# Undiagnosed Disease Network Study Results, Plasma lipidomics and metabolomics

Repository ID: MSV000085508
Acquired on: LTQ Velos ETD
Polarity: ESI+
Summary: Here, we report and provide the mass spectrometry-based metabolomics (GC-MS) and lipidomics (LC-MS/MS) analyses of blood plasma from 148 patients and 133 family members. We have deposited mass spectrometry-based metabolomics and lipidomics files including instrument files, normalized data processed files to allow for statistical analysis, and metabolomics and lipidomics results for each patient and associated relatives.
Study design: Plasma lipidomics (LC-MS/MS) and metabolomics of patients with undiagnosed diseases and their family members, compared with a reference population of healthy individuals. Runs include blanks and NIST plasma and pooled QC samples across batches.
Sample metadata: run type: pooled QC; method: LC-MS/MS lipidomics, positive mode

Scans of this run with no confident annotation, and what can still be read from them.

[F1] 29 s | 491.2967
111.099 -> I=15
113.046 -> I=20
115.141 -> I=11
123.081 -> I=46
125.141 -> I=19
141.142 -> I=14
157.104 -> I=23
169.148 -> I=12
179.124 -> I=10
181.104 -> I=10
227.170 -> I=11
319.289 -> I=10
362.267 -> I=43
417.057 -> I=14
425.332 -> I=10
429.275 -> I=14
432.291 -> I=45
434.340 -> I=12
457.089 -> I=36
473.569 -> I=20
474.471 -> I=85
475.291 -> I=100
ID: By mass alone: 123.081 C8H11O+.

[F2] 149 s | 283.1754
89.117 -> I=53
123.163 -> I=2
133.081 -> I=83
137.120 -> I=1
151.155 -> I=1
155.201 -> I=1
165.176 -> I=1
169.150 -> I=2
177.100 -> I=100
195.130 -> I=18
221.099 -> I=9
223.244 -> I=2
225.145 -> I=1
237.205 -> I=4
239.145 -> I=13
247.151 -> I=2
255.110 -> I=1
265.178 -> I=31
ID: The ion is C12H27O7+. A better scan would help confirm this. Some main peaks are unassigned, so the spectrum may be mixed.

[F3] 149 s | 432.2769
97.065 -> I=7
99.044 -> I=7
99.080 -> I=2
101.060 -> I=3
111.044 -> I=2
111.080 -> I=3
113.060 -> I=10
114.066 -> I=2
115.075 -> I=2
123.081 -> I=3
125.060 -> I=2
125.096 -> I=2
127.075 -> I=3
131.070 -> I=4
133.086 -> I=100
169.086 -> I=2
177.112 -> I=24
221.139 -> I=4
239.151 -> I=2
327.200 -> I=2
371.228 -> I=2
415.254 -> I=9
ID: Ranked ion formulas (unconfirmed): C22H42NO5S+, score 0.52. Assuming C22H42NO5S+: assigned ions: 113.060 C6H9O2+, 99.044 C5H7O2+, 97.065 C6H9O+.

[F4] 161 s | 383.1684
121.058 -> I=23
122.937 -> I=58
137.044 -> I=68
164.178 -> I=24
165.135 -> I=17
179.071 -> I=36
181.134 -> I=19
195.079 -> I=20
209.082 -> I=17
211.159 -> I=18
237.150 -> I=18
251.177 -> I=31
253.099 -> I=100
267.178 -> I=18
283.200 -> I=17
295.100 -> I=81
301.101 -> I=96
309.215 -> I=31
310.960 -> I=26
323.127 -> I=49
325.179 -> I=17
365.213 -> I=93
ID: Tentative composition C17H28NaO8+. A better scan would help confirm this.

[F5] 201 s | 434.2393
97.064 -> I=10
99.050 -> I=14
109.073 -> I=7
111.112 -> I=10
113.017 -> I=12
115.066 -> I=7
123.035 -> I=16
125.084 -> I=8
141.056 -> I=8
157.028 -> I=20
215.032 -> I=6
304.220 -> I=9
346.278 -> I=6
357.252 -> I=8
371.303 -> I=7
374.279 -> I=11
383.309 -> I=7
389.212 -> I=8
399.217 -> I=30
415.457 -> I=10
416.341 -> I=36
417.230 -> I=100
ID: Tentative composition C20H36NO9+. A better scan would help confirm this. Some main peaks are unassigned, so the spectrum may be mixed.

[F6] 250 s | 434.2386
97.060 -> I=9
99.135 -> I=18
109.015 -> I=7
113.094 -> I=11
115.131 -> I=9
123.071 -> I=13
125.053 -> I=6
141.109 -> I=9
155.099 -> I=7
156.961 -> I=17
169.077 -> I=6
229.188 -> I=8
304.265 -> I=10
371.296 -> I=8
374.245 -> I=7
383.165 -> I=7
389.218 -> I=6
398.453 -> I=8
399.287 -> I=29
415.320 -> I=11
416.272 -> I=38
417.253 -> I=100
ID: Tentative composition C20H36NO9+. A better scan would help confirm this. Some main peaks are unassigned, so the spectrum may be mixed.

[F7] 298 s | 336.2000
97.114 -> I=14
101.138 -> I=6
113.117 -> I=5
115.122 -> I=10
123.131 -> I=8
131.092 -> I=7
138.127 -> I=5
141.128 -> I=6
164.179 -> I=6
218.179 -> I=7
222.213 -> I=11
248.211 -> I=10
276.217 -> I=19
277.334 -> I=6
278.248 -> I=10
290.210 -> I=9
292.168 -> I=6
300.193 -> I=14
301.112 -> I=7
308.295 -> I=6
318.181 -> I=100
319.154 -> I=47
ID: By mass alone: 141.128 C9H17O+, 115.122 C6H15N2+.

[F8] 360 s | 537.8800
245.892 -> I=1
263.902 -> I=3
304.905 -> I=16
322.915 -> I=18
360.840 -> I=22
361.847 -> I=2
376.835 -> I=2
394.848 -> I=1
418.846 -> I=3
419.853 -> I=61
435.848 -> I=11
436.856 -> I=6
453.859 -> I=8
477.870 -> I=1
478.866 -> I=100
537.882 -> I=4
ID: Likely inorganic or metal-containing ion. Confidence 0.80.

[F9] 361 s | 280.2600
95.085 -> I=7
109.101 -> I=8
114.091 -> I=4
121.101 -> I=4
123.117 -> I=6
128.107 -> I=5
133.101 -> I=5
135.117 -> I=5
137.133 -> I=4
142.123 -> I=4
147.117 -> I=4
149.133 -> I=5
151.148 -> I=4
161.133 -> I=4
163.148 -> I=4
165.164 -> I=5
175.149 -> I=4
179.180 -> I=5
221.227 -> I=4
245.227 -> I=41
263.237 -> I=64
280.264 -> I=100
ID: No confident match or formula.

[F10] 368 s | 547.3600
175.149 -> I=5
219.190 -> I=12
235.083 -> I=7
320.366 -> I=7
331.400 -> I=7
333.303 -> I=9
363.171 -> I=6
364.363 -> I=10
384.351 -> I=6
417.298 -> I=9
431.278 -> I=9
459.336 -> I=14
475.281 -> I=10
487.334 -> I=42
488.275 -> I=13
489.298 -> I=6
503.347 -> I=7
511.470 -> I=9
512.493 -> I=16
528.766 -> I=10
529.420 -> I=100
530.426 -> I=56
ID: Tentative composition C30H52NaO7+.

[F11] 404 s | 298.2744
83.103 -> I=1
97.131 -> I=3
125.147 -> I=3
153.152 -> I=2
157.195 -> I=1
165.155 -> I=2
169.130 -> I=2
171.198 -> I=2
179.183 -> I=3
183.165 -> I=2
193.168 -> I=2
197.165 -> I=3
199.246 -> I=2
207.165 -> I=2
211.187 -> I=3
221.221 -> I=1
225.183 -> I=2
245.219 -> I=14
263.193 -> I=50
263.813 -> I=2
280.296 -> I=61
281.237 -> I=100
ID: The ion is C18H36NO2+. A better scan would help confirm this. Some main peaks are unassigned, so the spectrum may be mixed.

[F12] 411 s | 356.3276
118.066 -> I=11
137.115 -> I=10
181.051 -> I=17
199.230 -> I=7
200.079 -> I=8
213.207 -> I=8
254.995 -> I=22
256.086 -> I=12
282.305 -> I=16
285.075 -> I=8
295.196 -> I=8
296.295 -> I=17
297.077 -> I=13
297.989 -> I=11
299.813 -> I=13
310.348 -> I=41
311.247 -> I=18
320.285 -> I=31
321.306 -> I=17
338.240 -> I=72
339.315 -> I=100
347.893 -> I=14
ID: No annotation.

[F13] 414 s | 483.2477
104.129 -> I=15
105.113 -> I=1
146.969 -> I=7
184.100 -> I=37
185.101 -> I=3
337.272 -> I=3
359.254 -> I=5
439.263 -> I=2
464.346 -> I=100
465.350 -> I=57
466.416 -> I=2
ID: Tentative composition C23H41NaO7P+. This ion alone may not settle the call.

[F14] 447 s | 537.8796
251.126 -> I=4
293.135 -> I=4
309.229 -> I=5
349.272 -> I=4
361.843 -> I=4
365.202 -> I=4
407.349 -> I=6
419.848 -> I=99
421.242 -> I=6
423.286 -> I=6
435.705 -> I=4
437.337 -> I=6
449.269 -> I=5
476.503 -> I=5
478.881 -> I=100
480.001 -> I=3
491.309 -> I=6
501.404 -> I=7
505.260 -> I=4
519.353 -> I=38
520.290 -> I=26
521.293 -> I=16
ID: Likely inorganic or metal-containing ion. A better scan would help confirm this. Confidence 0.78.

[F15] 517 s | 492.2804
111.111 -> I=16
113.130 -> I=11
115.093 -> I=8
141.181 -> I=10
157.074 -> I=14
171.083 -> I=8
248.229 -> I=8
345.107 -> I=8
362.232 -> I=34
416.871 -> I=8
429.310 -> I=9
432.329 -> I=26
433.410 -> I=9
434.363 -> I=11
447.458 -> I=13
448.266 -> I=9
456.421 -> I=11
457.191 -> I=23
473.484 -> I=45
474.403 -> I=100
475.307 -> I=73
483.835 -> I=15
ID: The ion is C23H42NO10+. A better scan would help confirm this.

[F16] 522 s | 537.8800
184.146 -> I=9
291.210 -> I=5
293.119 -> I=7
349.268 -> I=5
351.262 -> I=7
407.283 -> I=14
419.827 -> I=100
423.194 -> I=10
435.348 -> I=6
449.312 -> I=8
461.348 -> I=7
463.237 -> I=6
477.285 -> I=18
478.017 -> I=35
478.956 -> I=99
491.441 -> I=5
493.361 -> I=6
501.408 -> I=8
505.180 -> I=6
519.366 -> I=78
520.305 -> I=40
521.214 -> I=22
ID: Likely inorganic or metal-containing ion. A better scan would help confirm this. Confidence 0.78.

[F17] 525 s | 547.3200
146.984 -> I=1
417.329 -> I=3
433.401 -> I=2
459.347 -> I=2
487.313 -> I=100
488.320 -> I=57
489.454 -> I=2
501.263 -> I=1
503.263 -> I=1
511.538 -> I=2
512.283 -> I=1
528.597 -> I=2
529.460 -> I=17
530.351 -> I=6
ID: Ranked ion formulas (unconfirmed): C30H47N2O5S+, score 0.32.

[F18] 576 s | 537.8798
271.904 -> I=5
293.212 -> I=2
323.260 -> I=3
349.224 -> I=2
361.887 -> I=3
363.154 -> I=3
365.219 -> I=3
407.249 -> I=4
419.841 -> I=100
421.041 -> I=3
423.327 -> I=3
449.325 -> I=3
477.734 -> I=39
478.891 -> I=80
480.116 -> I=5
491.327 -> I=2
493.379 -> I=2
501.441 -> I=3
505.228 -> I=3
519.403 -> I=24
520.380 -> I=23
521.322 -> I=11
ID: Likely inorganic or metal-containing ion. A better scan would help confirm this. Confidence 0.78.

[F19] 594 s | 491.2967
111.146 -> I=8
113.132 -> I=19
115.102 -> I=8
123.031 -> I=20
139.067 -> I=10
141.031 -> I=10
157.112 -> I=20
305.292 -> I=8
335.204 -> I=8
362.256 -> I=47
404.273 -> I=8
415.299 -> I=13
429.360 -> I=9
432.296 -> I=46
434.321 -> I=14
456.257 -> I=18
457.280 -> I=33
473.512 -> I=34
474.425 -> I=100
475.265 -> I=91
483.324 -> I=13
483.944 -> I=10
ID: Mass differences fit C5H7NO3 to 362.256. By mass alone: 113.132 C8H17+.

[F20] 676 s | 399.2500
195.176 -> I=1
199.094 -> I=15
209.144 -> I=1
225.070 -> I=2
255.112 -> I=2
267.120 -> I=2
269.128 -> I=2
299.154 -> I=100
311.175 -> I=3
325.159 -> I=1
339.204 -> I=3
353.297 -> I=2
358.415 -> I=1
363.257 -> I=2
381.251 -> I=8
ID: The ion is C18H40O7P+. A better scan would help confirm this. Some main peaks are unassigned, so the spectrum may be mixed.

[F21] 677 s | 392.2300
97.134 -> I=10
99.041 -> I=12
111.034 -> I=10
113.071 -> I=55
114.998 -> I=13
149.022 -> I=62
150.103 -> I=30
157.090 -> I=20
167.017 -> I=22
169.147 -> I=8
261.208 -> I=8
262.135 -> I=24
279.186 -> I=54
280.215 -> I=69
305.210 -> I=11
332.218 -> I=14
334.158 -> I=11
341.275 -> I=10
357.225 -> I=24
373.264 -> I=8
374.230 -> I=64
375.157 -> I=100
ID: By mass alone: 150.103 C8H12N3+, 113.071 C5H9N2O+.

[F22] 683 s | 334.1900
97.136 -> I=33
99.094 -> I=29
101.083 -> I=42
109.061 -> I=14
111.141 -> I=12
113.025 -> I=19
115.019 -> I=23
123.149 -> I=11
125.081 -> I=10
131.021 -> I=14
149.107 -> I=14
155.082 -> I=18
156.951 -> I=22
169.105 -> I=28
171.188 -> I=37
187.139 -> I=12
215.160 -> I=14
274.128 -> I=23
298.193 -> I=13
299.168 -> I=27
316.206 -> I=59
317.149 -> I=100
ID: By mass alone: 155.082 C7H11N2O2+, 149.107 C9H13N2+.
